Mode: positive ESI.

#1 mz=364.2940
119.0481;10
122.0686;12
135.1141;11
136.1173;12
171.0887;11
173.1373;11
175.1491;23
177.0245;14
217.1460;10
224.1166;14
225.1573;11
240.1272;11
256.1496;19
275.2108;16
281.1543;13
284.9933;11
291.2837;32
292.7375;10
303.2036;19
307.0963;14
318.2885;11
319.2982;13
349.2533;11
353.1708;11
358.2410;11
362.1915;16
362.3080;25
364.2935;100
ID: The ion is C21H38N3O2+. A better scan would help confirm this. Some main peaks are unassigned, so the spectrum may be mixed. Observed at 5.7 min.

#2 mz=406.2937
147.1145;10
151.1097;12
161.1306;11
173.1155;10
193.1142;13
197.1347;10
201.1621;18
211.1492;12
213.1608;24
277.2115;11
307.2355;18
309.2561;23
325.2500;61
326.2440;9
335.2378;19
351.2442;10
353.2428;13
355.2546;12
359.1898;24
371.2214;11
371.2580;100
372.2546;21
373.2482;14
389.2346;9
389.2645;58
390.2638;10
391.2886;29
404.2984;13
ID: The ion is C24H40NO4+. Observed at 6.3 min.

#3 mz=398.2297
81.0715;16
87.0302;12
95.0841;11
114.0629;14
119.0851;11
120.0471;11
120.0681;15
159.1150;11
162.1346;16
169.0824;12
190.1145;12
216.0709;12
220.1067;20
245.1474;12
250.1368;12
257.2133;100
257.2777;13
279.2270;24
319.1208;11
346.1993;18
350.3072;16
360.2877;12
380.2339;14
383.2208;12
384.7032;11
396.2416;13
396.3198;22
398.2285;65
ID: The ion is C17H37NO7P+. A better scan would help confirm this. Observed at 5.7 min.

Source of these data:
Species: Mus musculus
Instrument: maXis
Preparation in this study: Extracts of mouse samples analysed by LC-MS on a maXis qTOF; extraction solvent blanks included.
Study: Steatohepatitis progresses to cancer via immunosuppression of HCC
